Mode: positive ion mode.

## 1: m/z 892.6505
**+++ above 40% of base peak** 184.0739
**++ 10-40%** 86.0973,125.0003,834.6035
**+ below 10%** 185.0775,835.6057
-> Ion formula probably C51H91NO9P+. Observed at 12.7 min.
Peaks:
834.6035 C48H85NO8P+
125.0003 C2H6O4P+
86.0973 C5H12N+

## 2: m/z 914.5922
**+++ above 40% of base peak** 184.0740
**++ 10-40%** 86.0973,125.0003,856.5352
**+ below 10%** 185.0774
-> A weak lead: PC 44:10;O2, C52H84NO10P, [M+H]+. (p = 0.67). Observed at 12.7 min.
Peaks:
856.5352 C49H77O10P+•
125.0003 C2H6O4P+
86.0973 C5H12N+

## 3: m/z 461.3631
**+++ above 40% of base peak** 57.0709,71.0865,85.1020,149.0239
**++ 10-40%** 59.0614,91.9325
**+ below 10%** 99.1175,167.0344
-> [M+H]+ of C29H48O4; a weak lead is CC(C)CCCCCCCCOC(=O)c1ccccc1C(=O)OCCCCCCCC(C)C or something close to it. Class: Benzene and substituted derivatives. (p = 0.51). Observed at 12.7 min.
Peaks:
167.0344 C8H7O4+
149.0239 C8H5O3+
99.1175 C7H15+
85.1020 C6H13+
71.0865 C5H11+
57.0709 C4H9+
Candidates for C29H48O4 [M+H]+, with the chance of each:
CC(C)CCCCCCCCOC(=O)c1ccccc1C(=O)OCCCCCCCC(C)C, p=0.11
1-O-decyl 2-O-undecyl benzene-1,2-dicarboxylate, CCCCCCCCCCCOC(=O)c1ccccc1C(=O)OCCCCCCCCCC, p=0.08
CC(C)CCCCCCCCCCOC(=O)c1ccccc1C(=O)OCCCCCC(C)C, p=0.05
1-O-decyl 2-O-(9-methyldecyl) benzene-1,2-dicarboxylate, CCCCCCCCCCOC(=O)c1ccccc1C(=O)OCCCCCCCCC(C)C, p=0.04
2-O-(8-methylnonyl) 1-O-undecyl benzene-1,2-dicarboxylate, CCCCCCCCCCCOC(=O)c1ccccc1C(=O)OCCCCCCCC(C)C, p=0.03
something else, p=0.69

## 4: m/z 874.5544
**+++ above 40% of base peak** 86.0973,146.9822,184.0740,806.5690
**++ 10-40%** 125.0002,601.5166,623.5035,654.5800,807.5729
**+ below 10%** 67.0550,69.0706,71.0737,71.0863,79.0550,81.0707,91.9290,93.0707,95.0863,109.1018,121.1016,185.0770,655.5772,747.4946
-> Low-mass fragments fit 95.0863 C7H11+, 93.0707 C7H9+, 86.0973 C5H12N+, 81.0707 C6H9+, 79.0550 C6H7+, 67.0550 C5H7+. Observed at 12.7 min.

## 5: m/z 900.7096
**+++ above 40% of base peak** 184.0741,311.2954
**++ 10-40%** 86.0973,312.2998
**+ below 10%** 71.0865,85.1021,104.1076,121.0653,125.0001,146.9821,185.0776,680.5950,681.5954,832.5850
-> Low-mass fragments fit 104.1076 C5H14NO+, 86.0973 C5H12N+, 85.1021 C6H13+, 71.0865 C5H11+. Observed at 12.8 min.

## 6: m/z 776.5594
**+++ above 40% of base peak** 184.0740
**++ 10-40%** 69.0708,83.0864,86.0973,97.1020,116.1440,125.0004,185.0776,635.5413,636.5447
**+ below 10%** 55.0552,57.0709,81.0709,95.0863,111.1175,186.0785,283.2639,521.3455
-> Ion formula probably C45H79NO7P+. Class: Glycerophospholipids. This scan alone may not settle the call. (p = 0.80). Observed at 12.7 min.
Peaks:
521.3455 C30H50O5P+
283.2639 C18H35O2+
125.0004 C2H6O4P+
116.1440 C7H18N+
111.1175 C8H15+
97.1020 C7H13+
95.0863 C7H11+
86.0973 C5H12N+
83.0864 C6H11+
81.0709 C6H9+
69.0708 C5H9+
57.0709 C4H9+
55.0552 C4H7+

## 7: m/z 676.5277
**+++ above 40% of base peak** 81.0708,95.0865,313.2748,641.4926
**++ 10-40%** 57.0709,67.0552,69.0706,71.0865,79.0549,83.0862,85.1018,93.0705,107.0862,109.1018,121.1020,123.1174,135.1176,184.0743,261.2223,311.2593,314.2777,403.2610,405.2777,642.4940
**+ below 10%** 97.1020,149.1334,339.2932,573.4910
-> Formula candidates: C37H75NO7P+, score 0.75. If right, neutral C37H74NO7P, [M+H]+. Assuming C37H75NO7P+: main product ions: 641.4926 C37H70O6P+, 573.4910 C37H65O4+, 405.2777 C21H42O5P+, 403.2610 C21H40O5P+, 339.2932 C21H39O3+, 313.2748 C19H37O3+, 311.2593 C19H35O3+, 261.2223 C18H29O+, 149.1334 C11H17+, 135.1176 C10H15+, 123.1174 C9H15+, 121.1020 C9H13+, 109.1018 C8H13+, 107.0862 C8H11+, 97.1020 C7H13+, 95.0865 C7H11+, 93.0705 C7H9+, 85.1018 C6H13+, 83.0862 C6H11+, 81.0708 C6H9+, 79.0549 C6H7+, 71.0865 C5H11+, 69.0706 C5H9+, 67.0552 C5H7+, 57.0709 C4H9+. Losses from the precursor: H2O + NH3 to 641.4926. Observed at 12.8 min.

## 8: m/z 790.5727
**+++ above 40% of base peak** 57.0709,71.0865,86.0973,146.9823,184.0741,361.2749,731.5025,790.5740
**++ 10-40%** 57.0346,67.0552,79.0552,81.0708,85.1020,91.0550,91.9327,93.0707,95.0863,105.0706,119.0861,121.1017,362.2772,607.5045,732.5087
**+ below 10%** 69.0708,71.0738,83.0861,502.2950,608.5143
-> A weak lead: PC O-36:4, C44H82NO7P, [M+Na]+. (p = 0.54). Observed at 12.8 min.
Peaks:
790.5740 precursor
731.5025 C41H73NaO7P+
608.5143 C35H72NNaO3P+
146.9823 C2H5NaO4P+
121.1017 C9H13+
119.0861 C9H11+
105.0706 C8H9+
95.0863 C7H11+
93.0707 C7H9+
91.0550 C7H7+
86.0973 C5H12N+
85.1020 C6H13+
83.0861 C6H11+
81.0708 C6H9+
79.0552 C6H7+
71.0865 C5H11+
69.0708 C5H9+
67.0552 C5H7+
57.0709 C4H9+
57.0346 C3H5O+

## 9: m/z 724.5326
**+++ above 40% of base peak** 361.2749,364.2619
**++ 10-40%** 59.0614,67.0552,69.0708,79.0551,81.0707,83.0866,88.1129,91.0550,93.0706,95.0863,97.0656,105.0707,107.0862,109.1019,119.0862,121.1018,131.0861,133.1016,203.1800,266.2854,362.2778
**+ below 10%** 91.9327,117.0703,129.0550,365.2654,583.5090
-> Likely formula C41H74NO7P ([M+H]+, ion C41H75NO7P+). Class: Glycerophospholipids. This scan alone may not settle the call. (p = 0.88). Observed at 12.7 min.
Peaks:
583.5090 C39H67O3+
364.2619 C18H39NO4P+
361.2749 C23H37O3+
266.2854 C18H36N+
203.1800 C15H23+
133.1016 C10H13+
131.0861 C10H11+
129.0550 C6H9O3+
121.1018 C9H13+
119.0862 C9H11+
117.0703 C9H9+
109.1019 C8H13+
107.0862 C8H11+
105.0707 C8H9+
97.0656 C6H9O+
95.0863 C7H11+
93.0706 C7H9+
91.0550 C7H7+
88.1129 C5H14N+
83.0866 C6H11+
81.0707 C6H9+
79.0551 C6H7+
69.0708 C5H9+
67.0552 C5H7+

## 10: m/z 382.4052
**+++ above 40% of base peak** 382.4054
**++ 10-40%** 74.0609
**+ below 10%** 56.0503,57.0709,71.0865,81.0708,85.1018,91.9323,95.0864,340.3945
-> [M+H]+ of C25H51NO; a weak lead is N-docosyl-N-methylacetamide, CCCCCCCCCCCCCCCCCCCCCCN(C)C(C)=O or something close to it. (p = 0.68). Observed at 12.7 min.
Peaks:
382.4054 precursor
340.3945 C23H50N+
95.0864 C7H11+
85.1018 C6H13+
81.0708 C6H9+
74.0609 C3H8NO+
71.0865 C5H11+
57.0709 C4H9+
56.0503 C3H6N+
Candidates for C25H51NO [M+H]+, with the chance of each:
N-docosyl-N-methylacetamide, CCCCCCCCCCCCCCCCCCCCCCN(C)C(C)=O, p=0.68
something else, p=0.32

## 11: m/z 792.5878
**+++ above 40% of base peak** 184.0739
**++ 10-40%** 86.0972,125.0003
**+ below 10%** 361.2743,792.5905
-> Probably PC O-38:6, C46H82NO7P, as [M+H]+. (p = 0.89). Observed at 12.7 min.
Peaks:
792.5905 precursor
361.2743 C23H37O3+
125.0003 C2H6O4P+
86.0972 C5H12N+

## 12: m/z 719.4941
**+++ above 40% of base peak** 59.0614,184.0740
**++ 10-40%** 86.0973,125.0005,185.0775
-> Low-mass fragments fit 86.0973 C5H12N+, 59.0614 C2H7N2+. Observed at 12.7 min.

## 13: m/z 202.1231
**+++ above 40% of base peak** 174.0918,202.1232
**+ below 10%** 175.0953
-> [M+H]+ of C13H15NO; best candidate, uncertain: 6-ethoxy-2,4-dimethylquinoline, CCOc1ccc2nc(C)cc(C)c2c1. Class: Quinolines and derivatives. (p = 0.67). Observed at 12.7 min.
Peaks:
202.1232 precursor
174.0918 C11H12NO+
Candidates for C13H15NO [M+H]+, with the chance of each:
6-ethoxy-2,4-dimethylquinoline, CCOc1ccc2nc(C)cc(C)c2c1, p=0.67
something else, p=0.33

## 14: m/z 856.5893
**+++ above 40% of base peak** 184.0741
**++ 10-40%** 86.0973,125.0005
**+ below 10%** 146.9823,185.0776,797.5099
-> Ion formula probably C48H84NNaO8P+. This scan alone may not settle the call. (p = 0.83). Observed at 12.8 min.
Peaks:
797.5099 C45H75NaO8P+
146.9823 C2H5NaO4P+
86.0973 C5H12N+

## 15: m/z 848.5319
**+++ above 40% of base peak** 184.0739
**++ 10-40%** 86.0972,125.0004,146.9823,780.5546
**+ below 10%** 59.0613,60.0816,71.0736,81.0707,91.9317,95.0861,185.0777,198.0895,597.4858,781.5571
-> Low-mass fragments fit 86.0972 C5H12N+, 59.0613 C2H7N2+. Observed at 12.7 min.

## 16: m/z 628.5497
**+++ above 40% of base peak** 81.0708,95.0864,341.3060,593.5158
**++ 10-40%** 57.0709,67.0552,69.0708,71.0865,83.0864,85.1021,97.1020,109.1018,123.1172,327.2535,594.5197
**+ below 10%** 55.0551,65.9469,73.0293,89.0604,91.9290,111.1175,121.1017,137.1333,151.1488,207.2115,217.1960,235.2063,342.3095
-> Ion formula probably C37H74NO6+. Observed at 12.8 min.
Peaks:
593.5158 C37H69O5+
341.3060 C21H41O3+
327.2535 C19H35O4+
235.2063 C16H27O+
217.1960 C16H25+
207.2115 C15H27+
151.1488 C11H19+
137.1333 C10H17+
123.1172 C9H15+
121.1017 C9H13+
111.1175 C8H15+
109.1018 C8H13+
97.1020 C7H13+
95.0864 C7H11+
85.1021 C6H13+
83.0864 C6H11+
81.0708 C6H9+
73.0293 C3H5O2+
71.0865 C5H11+
69.0708 C5H9+
67.0552 C5H7+
57.0709 C4H9+
55.0551 C4H7+

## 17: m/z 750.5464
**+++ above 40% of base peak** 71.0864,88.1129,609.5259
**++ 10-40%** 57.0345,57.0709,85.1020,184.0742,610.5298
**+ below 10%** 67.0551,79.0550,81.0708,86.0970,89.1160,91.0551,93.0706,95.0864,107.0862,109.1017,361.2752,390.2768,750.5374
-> Ion formula probably C43H77NO7P+. This scan alone may not settle the call. (p = 0.83). Observed at 12.7 min.
Peaks:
390.2768 C20H41NO4P+
361.2752 C23H37O3+
109.1017 C8H13+
107.0862 C8H11+
95.0864 C7H11+
93.0706 C7H9+
91.0551 C7H7+
88.1129 C5H14N+
86.0970 C5H12N+
85.1020 C6H13+
81.0708 C6H9+
79.0550 C6H7+
71.0864 C5H11+
67.0551 C5H7+
57.0709 C4H9+
57.0345 C3H5O+

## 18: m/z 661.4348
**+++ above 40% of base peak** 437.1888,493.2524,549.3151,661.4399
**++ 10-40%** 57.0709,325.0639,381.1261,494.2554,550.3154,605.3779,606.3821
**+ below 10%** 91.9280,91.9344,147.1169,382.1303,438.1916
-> Ion formula probably C42H62O4P+. (p = 0.63). Observed at 12.6 min.
Peaks:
661.4399 precursor
605.3779 C38H54O4P+
549.3151 C34H46O4P+
493.2524 C30H38O4P+
437.1888 C26H30O4P+
381.1261 C22H22O4P+
325.0639 C18H14O4P+
147.1169 C11H15+
57.0709 C4H9+
Candidates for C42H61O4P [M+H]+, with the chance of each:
CC(C)(C)c1ccc(OP2(=O)Oc3c(cc(C(C)(C)C)cc3C(C)(C)C)-c3cc(C(C)(C)C)cc(C(C)(C)C)c3O2)c(C(C)(C)C)c1 (in silico), p=0.15
something else, p=0.85

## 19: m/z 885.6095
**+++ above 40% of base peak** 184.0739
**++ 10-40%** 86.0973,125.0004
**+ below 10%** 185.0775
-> Ion formula probably C48H87NO11P+. The selected precursor is its M+1 isotope peak. (p = 0.57). Observed at 12.7 min.

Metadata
Source: Homo sapiens
Instrument: Q-Exactive
Preparation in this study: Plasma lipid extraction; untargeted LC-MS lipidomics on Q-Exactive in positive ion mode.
Method: positive mode LC-MS, Q-Exactive
Clinical group: normal control
Material: plasma
Project: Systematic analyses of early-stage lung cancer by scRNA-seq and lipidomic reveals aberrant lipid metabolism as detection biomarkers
